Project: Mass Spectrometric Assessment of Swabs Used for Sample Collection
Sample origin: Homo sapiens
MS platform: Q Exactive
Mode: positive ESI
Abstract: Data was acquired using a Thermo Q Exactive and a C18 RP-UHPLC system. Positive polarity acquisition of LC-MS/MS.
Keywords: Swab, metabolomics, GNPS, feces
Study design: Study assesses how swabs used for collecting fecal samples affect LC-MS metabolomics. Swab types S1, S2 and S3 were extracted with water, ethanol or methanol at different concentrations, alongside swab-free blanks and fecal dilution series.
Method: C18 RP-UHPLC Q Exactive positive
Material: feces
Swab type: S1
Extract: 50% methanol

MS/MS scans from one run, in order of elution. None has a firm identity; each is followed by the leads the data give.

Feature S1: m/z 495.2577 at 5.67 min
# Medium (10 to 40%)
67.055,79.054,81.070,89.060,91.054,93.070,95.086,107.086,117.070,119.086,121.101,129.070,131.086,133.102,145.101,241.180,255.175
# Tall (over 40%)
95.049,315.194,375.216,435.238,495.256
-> Ion C24H40NaO9+, likely [M+Na]+ of C24H40O9; structure open. This scan alone may not settle the call.
Fragment ions: 67.055 C5H7+; 79.054 C6H7+; 81.070 C6H9+; 89.060 C4H9O2+; 91.054 C7H7+; 93.070 C7H9+; 95.049 C6H7O+; 95.086 C7H11+; 107.086 C8H11+; 117.070 C9H9+; 119.086 C9H11+; 121.101 C9H13+; 129.070 C10H9+; 131.086 C10H11+; 145.101 C11H13+; 241.180 C14H25O3+; 255.175 C18H23O+; 315.194 C18H28NaO3+; 375.216 C22H31O5+; 435.238 C24H35O7+ (loss of H5NaO2); 495.256 C24H40NaO9+ precursor

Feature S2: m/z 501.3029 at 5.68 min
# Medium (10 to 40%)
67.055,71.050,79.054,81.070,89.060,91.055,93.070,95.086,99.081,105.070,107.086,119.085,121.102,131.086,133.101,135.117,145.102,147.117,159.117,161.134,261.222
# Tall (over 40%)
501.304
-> Best ion formula, uncertain: C22H41N6O7+. The call may need more than this one scan.
Fragment ions: 67.055 C5H7+; 71.050 C4H7O+; 79.054 C6H7+; 81.070 C6H9+; 89.060 C4H9O2+; 91.055 C7H7+; 93.070 C7H9+; 95.086 C7H11+; 99.081 C6H11O+; 105.070 C8H9+; 107.086 C8H11+; 119.085 C9H11+; 121.102 C9H13+; 131.086 C10H11+; 135.117 C10H15+; 145.102 C11H13+; 147.117 C11H15+; 159.117 C12H15+; 161.134 C12H17+; 261.222 C18H29O+; 501.304 C22H41N6O7+ precursor

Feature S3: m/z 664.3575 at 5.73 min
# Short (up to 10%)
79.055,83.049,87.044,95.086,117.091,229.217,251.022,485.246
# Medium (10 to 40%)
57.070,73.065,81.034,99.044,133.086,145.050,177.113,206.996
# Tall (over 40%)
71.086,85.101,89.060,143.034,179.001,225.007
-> Best ion formula, uncertain: C28H58NO14S+.
Fragment ions: 57.070 C4H9+; 71.086 C5H11+; 73.065 C4H9O+; 79.055 C6H7+; 81.034 C5H5O+; 83.049 C5H7O+; 85.101 C6H13+; 87.044 C4H7O2+; 89.060 C4H9O2+; 95.086 C7H11+; 99.044 C5H7O2+; 117.091 C6H13O2+; 143.034 C6H7O4+; 145.050 C6H9O4+; 179.001 C5H7O5S+; 206.996 C6H7O6S+; 225.007 C6H9O7S+; 229.217 C14H29O2+; 251.022 C8H11O7S+

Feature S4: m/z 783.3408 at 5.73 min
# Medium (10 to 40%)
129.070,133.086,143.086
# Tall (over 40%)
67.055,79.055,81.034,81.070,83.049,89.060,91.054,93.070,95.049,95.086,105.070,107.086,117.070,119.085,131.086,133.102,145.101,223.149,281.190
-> By mass alone: 145.101 C11H13+, 143.086 C11H11+, 131.086 C10H11+, 129.070 C10H9+, 119.085 C9H11+, 117.070 C9H9+, 107.086 C8H11+, 105.070 C8H9+, 95.086 C7H11+, 95.049 C6H7O+, 93.070 C7H9+, 91.054 C7H7+, 89.060 C4H9O2+, 83.049 C5H7O+, 81.070 C6H9+, 81.034 C5H5O+, 79.055 C6H7+, 67.055 C5H7+. Possible markers: 91.054 (benzyl or tropylium), 89.060 (polyethylene glycol unit).

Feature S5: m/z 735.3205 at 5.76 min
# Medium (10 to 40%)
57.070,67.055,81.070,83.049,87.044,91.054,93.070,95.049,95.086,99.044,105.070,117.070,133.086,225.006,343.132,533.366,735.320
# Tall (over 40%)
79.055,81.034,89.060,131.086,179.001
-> By mass alone: 131.086 C10H11+, 117.070 C9H9+, 105.070 C8H9+, 99.044 C5H7O2+, 95.086 C7H11+, 95.049 C6H7O+, 93.070 C7H9+, 91.054 C7H7+, 89.060 C4H9O2+, 87.044 C4H7O2+, 83.049 C5H7O+, 81.070 C6H9+, 81.034 C5H5O+, 79.055 C6H7+, 67.055 C5H7+, 57.070 C4H9+. Possible markers: 91.054 (benzyl or tropylium), 89.060 (polyethylene glycol unit).

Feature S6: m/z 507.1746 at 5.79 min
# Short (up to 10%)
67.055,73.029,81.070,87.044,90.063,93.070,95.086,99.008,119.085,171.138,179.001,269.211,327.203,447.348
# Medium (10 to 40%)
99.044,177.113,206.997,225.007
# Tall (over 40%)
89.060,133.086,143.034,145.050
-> Ion C18H35O14S+, likely [M+H]+ of C18H34O14S; structure open.
Fragment ions: 67.055 C5H7+; 73.029 C3H5O2+; 81.070 C6H9+; 87.044 C4H7O2+; 89.060 C4H9O2+; 95.086 C7H11+; 99.044 C5H7O2+; 143.034 C6H7O4+; 145.050 C6H9O4+; 171.138 C10H19O2+; 179.001 C5H7O5S+; 206.997 C6H7O6S+; 225.007 C6H9O7S+; 269.211 C16H29O3+
Structure candidates for C18H34O14S [M+H]+, most likely first: O=C(O)CC(C(=O)OCCOCCOCCOCCOCCOCCOCCO)S(=O)(=O)O (in silico) (9%); O=C(CC(C(=O)O)S(=O)(=O)O)OCCOCCOCCOCCOCCOCCOCCO (in silico) (5%); not listed (86%)

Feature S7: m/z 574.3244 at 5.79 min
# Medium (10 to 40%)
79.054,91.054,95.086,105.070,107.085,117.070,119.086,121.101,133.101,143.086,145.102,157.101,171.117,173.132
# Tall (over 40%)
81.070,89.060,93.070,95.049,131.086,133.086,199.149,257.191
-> Ion C28H48NO11+, likely [M+NH4]+ of C28H44O11; structure open. This scan alone may not settle the call.
Fragment ions: 79.054 C6H7+; 81.070 C6H9+; 89.060 C4H9O2+; 91.054 C7H7+; 93.070 C7H9+; 95.049 C6H7O+; 95.086 C7H11+; 105.070 C8H9+; 107.085 C8H11+; 117.070 C9H9+; 119.086 C9H11+; 121.101 C9H13+; 131.086 C10H11+; 143.086 C11H11+; 145.102 C11H13+; 157.101 C12H13+; 171.117 C13H15+; 173.132 C13H17+; 199.149 C15H19+; 257.191 C18H25O+

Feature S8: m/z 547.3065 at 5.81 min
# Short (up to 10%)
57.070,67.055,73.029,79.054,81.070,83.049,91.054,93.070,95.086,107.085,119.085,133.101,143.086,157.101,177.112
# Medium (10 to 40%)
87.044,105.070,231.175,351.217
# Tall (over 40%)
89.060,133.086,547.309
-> Best ion formula, uncertain: C26H47N2O8S+. The call may need more than this one scan.
Fragment ions: 57.070 C4H9+; 67.055 C5H7+; 73.029 C3H5O2+; 79.054 C6H7+; 81.070 C6H9+; 83.049 C5H7O+; 87.044 C4H7O2+; 89.060 C4H9O2+; 91.054 C7H7+; 93.070 C7H9+; 95.086 C7H11+; 105.070 C8H9+; 107.085 C8H11+; 119.085 C9H11+; 143.086 C11H11+; 157.101 C12H13+; 231.175 C16H23O+; 351.217 C20H31O5+; 547.309 C26H47N2O8S+ precursor
Structure candidates for C26H43NO8S [M+NH4]+, most likely first: CC(CCC(=O)NCC(=O)O)C1CCC2C3C(O)CC4CC(OS(=O)(=O)O)CCC4(C)C3CCC12C (8%); glycochenodeoxycholic acid 7-sulfate, CC(CCC(=O)NCC(=O)O)C1CCC2C3C(OS(=O)(=O)O)CC4CC(O)CCC4(C)C3CCC12C (3%); not listed (89%)

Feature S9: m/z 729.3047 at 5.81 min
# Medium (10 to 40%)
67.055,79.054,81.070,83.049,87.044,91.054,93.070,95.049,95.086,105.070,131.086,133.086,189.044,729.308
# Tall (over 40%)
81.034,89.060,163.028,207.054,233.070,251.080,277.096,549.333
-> By mass alone: 131.086 C10H11+, 105.070 C8H9+, 95.086 C7H11+, 95.049 C6H7O+, 93.070 C7H9+, 91.054 C7H7+, 89.060 C4H9O2+, 87.044 C4H7O2+, 83.049 C5H7O+, 81.070 C6H9+, 81.034 C5H5O+, 79.054 C6H7+, 67.055 C5H7+. Possible markers: 91.054 (benzyl or tropylium), 89.060 (polyethylene glycol unit).

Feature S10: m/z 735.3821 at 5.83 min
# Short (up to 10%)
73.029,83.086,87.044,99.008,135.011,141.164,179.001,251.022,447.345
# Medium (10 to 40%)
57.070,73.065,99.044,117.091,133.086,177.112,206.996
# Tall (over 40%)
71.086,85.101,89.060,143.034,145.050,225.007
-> By mass alone: 145.050 C6H9O4+, 143.034 C6H7O4+, 117.091 C6H13O2+, 99.044 C5H7O2+, 99.008 C4H3O3+, 89.060 C4H9O2+, 87.044 C4H7O2+, 85.101 C6H13+, 73.065 C4H9O+, 73.029 C3H5O2+, 71.086 C5H11+, 57.070 C4H9+. Possible markers: 89.060 (polyethylene glycol unit).

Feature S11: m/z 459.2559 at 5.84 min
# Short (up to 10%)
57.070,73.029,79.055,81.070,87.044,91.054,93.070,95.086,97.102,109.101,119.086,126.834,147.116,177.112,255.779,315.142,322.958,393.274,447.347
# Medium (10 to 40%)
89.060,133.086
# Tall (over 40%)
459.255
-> Ion C21H40NaO9+, likely [M+Na]+ of C21H40O9; structure open. This ion alone may not settle the call.
Fragment ions: 87.044 C4H7O2+; 89.060 C4H9O2+; 459.255 C21H40NaO9+ precursor

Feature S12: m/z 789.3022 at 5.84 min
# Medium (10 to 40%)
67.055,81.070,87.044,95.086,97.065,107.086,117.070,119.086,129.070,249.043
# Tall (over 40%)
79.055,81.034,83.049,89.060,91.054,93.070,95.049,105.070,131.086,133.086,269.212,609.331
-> By mass alone: 131.086 C10H11+, 129.070 C10H9+, 119.086 C9H11+, 117.070 C9H9+, 107.086 C8H11+, 105.070 C8H9+, 97.065 C6H9O+, 95.086 C7H11+, 95.049 C6H7O+, 93.070 C7H9+, 91.054 C7H7+, 89.060 C4H9O2+, 87.044 C4H7O2+, 83.049 C5H7O+, 81.070 C6H9+, 81.034 C5H5O+, 79.055 C6H7+, 67.055 C5H7+. Possible markers: 91.054 (benzyl or tropylium), 89.060 (polyethylene glycol unit).

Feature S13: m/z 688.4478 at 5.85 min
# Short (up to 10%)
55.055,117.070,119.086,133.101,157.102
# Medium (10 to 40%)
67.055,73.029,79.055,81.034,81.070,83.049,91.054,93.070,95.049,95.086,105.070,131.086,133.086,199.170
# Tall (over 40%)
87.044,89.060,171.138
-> Formula candidates: C32H66NO14+ (100% of fragment height). If right, neutral C32H62O14, [M+NH4]+. Under C32H66NO14+: fragment formulas: 199.170 C12H23O2+, 171.138 C10H19O2+, 157.102 C12H13+, 131.086 C10H11+, 119.086 C9H11+, 117.070 C9H9+, 105.070 C8H9+, 95.086 C7H11+, 95.049 C6H7O+, 93.070 C7H9+, 91.054 C7H7+, 89.060 C4H9O2+, 87.044 C4H7O2+, 83.049 C5H7O+, 81.070 C6H9+, 81.034 C5H5O+, 79.055 C6H7+, 73.029 C3H5O2+, 67.055 C5H7+, 55.055 C4H7+.

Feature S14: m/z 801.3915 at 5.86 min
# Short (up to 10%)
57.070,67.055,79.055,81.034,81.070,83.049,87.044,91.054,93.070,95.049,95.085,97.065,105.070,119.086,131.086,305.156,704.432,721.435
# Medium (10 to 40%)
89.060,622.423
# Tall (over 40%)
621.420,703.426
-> By mass alone: 95.049 C6H7O+, 91.054 C7H7+, 89.060 C4H9O2+, 83.049 C5H7O+, 81.034 C5H5O+, 79.055 C6H7+.

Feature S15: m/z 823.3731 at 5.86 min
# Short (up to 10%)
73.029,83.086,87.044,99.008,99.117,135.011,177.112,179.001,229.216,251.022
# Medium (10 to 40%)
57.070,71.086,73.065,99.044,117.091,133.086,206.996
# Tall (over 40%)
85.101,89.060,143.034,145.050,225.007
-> By mass alone: 145.050 C6H9O4+, 143.034 C6H7O4+, 117.091 C6H13O2+, 99.044 C5H7O2+, 99.008 C4H3O3+, 89.060 C4H9O2+, 87.044 C4H7O2+, 85.101 C6H13+, 73.065 C4H9O+, 71.086 C5H11+, 57.070 C4H9+. Possible markers: 89.060 (polyethylene glycol unit).
